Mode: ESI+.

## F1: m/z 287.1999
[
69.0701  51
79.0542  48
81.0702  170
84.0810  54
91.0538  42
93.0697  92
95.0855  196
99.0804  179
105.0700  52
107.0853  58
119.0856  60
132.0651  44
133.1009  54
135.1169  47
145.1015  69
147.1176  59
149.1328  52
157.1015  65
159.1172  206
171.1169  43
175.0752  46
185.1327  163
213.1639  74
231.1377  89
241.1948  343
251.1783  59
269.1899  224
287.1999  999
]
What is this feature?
Precursor loses H2O to 269.1899, 2 H2O to 251.1783, CH2O2 to 241.1948, C4H8 to 231.1377. By mass alone: 171.1169 C13H15+, 159.1172 C12H15+, 157.1015 C12H13+, 149.1328 C11H17+, 145.1015 C11H13+, 135.1169 C10H15+, 133.1009 C10H13+, 119.0856 C9H11+, 107.0853 C8H11+, 105.0700 C8H9+, 99.0804 C6H11O+, 95.0855 C7H11+, 93.0697 C7H9+, 91.0538 C7H7+, 84.0810 C5H10N+, 81.0702 C6H9+, 79.0542 C6H7+, 69.0701 C5H9+. Retention time: 247 s.

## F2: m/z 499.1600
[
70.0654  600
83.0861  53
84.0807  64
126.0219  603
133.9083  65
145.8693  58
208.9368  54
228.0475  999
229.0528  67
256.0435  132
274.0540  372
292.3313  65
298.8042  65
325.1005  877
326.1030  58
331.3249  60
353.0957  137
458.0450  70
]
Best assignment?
By mass alone: 84.0807 C5H10N+, 83.0861 C6H11+, 70.0654 C4H8N+. Retention time: 222 s.

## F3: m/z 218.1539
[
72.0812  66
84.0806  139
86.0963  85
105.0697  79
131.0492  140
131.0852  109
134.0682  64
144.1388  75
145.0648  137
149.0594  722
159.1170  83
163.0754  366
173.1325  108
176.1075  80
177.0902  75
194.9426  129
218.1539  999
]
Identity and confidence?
Ion formula probably C14H20NO+. Retention time: 163 s.

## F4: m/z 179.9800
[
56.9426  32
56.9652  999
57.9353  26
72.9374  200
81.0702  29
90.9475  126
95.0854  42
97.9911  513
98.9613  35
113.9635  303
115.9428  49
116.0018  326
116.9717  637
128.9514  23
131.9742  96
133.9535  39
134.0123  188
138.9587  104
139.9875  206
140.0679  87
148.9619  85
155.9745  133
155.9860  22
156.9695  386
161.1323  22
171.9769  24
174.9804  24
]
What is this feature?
Reads as inorganic or metal-containing ion. Estimated probability 0.80. Retention time: 407 s.

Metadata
Species: Mus musculus
Instrument: Q Exactive
Sample metadata: sleep: sleep deprivation; strain: C57BL/6N; time: pre sleep deprivation; extract: methanol-water (1:1); material: stool; treatment: MV; method: C18 reverse phase, positive mode, Q Exactive; latitude and longitude as deposited: 42.06 N, 87.67 W
Study: ONR Primary - Stool
Keywords: sleep, GNPS, ONR, Stool, Metabolomics
MassIVE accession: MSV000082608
